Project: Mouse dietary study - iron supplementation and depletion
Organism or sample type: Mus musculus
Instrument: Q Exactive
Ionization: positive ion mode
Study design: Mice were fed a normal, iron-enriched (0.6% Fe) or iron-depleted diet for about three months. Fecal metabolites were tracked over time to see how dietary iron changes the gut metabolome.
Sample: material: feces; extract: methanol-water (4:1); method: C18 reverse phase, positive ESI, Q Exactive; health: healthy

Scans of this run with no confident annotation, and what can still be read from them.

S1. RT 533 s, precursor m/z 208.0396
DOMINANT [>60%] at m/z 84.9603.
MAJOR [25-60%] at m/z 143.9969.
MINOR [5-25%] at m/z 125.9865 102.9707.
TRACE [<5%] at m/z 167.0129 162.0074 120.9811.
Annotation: Reads as calcium adduct ion (CaC7H10N3O2+).

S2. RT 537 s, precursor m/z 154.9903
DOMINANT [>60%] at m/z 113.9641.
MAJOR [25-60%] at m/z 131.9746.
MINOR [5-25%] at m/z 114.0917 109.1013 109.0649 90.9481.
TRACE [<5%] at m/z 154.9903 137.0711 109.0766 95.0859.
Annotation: Reads as iron adduct ion (FeC4H7N2O+).

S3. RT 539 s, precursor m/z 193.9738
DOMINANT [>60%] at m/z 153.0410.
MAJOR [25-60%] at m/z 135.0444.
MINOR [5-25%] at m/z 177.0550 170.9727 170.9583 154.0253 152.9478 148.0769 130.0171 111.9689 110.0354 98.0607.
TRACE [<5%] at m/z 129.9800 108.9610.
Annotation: No confident match or formula.

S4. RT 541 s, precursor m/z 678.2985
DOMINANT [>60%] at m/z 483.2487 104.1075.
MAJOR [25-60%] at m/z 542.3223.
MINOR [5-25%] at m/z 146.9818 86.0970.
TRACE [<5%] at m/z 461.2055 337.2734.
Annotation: By mass alone: 104.1075 C5H14NO+, 86.0970 C5H12N+.

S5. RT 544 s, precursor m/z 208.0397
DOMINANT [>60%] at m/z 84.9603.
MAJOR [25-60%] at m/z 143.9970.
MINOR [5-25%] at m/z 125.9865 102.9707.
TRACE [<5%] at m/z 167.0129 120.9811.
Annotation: Reads as calcium adduct ion (CaC7H10N3O2+).

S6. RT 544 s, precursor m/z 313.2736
DOMINANT [>60%] at m/z 313.2739 [precursor].
MINOR [5-25%] at m/z 248.9006 109.1017 [C8H13+] 95.0863 [C7H11+] 85.1018 [C6H13+] 83.0861 [C6H11+] 81.0705 [C6H9+].
TRACE [<5%] at m/z 295.2258 277.2177 266.9116 257.2475 [C16H33O2+] 192.9110 123.1168 [C9H15+] 97.1018 [C7H13+].
Annotation: Likely the lipid MG 16:0 (C19H38O4, [M+H-H2O]+).

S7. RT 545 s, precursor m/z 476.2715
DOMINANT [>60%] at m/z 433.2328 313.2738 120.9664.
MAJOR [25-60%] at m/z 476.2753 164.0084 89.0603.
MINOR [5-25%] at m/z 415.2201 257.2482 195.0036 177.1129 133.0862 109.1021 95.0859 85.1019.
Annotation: Ion formula probably C20H38N5O8+. The call may need more than this one scan.

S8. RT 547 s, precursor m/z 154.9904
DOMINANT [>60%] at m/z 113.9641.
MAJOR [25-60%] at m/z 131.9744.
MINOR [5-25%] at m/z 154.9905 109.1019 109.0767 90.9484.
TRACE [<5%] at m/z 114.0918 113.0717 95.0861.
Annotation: Reads as iron adduct ion (FeC4H7N2O+).

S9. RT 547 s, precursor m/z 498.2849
DOMINANT [>60%] at m/z 313.2737 [C19H37O3+].
MAJOR [25-60%] at m/z 184.0734 [C5H15NO4P+] 155.0104 [C3H8O5P+] 88.0399 [C3H6NO2+].
MINOR [5-25%] at m/z 437.2039 393.2400 [C19H38O6P+] 326.2690 [C19H36NO3+] 186.0778 185.0769 167.9799 106.0502 [C3H8NO3+] 98.9846 [H4O4P+] 95.0862 [C7H11+] 86.0970 [C5H12N+].
Annotation: Tentatively the lipid LPS 16:0 (C22H44NO9P, [M+H]+).

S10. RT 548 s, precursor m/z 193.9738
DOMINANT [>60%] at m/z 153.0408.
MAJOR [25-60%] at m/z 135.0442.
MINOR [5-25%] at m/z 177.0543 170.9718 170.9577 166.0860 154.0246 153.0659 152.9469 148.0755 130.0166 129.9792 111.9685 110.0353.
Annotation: No annotation.

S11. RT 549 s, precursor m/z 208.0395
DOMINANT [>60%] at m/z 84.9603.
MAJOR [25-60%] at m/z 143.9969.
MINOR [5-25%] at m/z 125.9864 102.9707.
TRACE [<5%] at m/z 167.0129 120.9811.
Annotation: Reads as calcium adduct ion (CaC7H10N3O2+).

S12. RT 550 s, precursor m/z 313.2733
DOMINANT [>60%] at m/z 313.2736 [precursor].
MINOR [5-25%] at m/z 248.9003 109.1017 [C8H13+] 97.1016 [C7H13+] 95.0861 [C7H11+] 85.1017 [C6H13+] 83.0861 [C6H11+] 81.0706 [C6H9+].
TRACE [<5%] at m/z 295.2280 266.9110 174.9010 121.1020 [C9H13+] 98.9846 84.9603.
Annotation: Likely the lipid MG 16:0 (C19H38O4, [M+H-H2O]+).

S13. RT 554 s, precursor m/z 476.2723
DOMINANT [>60%] at m/z 433.2328 [C19H39NaO7P+].
MAJOR [25-60%] at m/z 476.2749 [precursor] 415.2216 [C19H37NaO6P+] 313.2740 [C19H37O3+] 89.0603 [C4H9O2+].
MINOR [5-25%] at m/z 459.2815 195.0034 [C3H9NaO6P+] 133.0860 [C6H13O3+] 120.9664.
TRACE [<5%] at m/z 353.2667 177.1131 [C8H17O4+] 176.9928 [C3H7NaO5P+] 164.0092.
Annotation: Tentatively the lipid LPE 16:0 (C21H44NO7P, [M+Na]+).

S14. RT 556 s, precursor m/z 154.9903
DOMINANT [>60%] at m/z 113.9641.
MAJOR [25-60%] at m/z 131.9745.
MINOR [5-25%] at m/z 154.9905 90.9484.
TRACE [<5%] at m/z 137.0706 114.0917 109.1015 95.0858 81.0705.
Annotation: Reads as iron adduct ion (FeC4H7N2O+).

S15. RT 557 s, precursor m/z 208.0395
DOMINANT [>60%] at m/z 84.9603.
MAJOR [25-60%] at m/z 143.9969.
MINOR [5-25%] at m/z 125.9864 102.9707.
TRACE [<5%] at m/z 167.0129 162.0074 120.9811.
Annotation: Reads as calcium adduct ion (CaC7H10N3O2+).

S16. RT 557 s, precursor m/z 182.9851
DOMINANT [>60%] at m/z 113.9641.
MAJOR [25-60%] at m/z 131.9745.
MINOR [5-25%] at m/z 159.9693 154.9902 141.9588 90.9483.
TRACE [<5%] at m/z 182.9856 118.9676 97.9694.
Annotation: Reads as inorganic or metal-containing ion.

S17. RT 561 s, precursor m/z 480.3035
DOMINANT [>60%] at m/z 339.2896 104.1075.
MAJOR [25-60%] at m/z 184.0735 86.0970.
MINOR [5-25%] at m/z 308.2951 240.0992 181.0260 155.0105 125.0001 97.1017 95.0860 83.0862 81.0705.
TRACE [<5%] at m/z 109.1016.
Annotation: By mass alone: 104.1075 C5H14NO+, 97.1017 C7H13+, 95.0860 C7H11+, 86.0970 C5H12N+, 83.0862 C6H11+, 81.0705 C6H9+.

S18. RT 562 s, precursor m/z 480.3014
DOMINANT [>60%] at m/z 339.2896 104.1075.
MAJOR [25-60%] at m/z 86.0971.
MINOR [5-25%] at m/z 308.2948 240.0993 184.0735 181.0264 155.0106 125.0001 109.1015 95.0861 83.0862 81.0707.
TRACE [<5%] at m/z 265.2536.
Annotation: By mass alone: 109.1015 C8H13+, 104.1075 C5H14NO+, 95.0861 C7H11+, 86.0971 C5H12N+, 83.0862 C6H11+, 81.0707 C6H9+.

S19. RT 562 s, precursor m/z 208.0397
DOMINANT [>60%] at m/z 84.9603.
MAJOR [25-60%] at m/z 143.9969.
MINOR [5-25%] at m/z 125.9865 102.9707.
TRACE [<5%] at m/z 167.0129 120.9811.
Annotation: Reads as calcium adduct ion (CaC7H10N3O2+).

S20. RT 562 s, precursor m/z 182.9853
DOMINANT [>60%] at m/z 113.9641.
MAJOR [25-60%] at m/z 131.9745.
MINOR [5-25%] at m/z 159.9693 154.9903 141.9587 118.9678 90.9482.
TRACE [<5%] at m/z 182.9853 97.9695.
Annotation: Reads as inorganic or metal-containing ion.

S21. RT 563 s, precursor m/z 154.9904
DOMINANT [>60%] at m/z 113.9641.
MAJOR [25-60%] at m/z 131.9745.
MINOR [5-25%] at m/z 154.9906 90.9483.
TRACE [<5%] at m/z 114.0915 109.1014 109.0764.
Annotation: Reads as iron adduct ion (FeC4H7N2O+).

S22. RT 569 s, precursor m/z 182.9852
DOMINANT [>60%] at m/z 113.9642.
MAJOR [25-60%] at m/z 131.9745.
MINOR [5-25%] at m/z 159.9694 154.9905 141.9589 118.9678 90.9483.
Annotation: Reads as inorganic or metal-containing ion.

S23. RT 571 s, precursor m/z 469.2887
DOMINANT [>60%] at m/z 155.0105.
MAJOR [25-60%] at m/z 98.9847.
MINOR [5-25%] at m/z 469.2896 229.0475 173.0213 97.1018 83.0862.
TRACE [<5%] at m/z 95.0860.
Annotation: Tentative formulas, best first: C22H42N2NaO7+, score 0.13. By mass alone: 97.1018 C7H13+, 83.0862 C6H11+.

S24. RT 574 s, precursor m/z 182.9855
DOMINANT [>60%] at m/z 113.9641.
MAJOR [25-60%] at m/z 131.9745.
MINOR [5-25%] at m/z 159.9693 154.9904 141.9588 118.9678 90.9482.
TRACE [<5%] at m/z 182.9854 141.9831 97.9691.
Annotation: Reads as inorganic or metal-containing ion.

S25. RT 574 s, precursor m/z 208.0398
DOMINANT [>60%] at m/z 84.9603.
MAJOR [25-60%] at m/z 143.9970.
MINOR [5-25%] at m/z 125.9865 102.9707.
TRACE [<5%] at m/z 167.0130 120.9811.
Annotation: Reads as calcium adduct ion (CaC7H10N3O2+).

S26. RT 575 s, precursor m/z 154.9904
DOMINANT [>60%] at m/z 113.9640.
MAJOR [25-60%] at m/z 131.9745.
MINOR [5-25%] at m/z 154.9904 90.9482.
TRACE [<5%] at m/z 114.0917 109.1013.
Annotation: Reads as inorganic or metal-containing ion.

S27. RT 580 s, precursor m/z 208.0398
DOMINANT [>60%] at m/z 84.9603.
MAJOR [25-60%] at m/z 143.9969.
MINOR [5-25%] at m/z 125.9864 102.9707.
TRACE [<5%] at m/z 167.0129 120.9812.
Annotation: Reads as calcium adduct ion (CaC7H10N3O2+).

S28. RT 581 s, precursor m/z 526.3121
DOMINANT [>60%] at m/z 341.3052 [C21H41O3+].
MAJOR [25-60%] at m/z 184.0735 [C5H15NO4P+] 155.0105 [C3H8O5P+] 104.1075 [C5H14NO+] 88.0399 [C3H6NO2+].
MINOR [5-25%] at m/z 508.3667 421.2709 354.3003 [C21H40NO3+] 186.0779 185.0770 106.0503 [C3H8NO3+] 105.1107 98.9847 [H4O4P+] 86.0970 [C5H12N+].
Annotation: Tentatively the lipid LPS 18:0 (C24H48NO9P, [M+H]+). This scan alone may not settle the call.

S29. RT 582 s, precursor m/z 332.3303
DOMINANT [>60%] at m/z 332.3313 [precursor].
MAJOR [25-60%] at m/z 91.0548 [C7H7+].
MINOR [5-25%] at m/z 240.2687 [C16H34N+].
Annotation: Tentatively Benzyl-dimethyl-tetradecylammonium, CCCCCCCCCCCCCC[N+](C)(C)Cc1ccccc1 or a related isomer (C23H42N, [M]+). Likely class: Benzene and substituted derivatives.
Possible structures for C23H42N [M]+ (probability): Benzyl-dimethyl-tetradecylammonium, CCCCCCCCCCCCCC[N+](C)(C)Cc1ccccc1: 0.58; other: 0.42
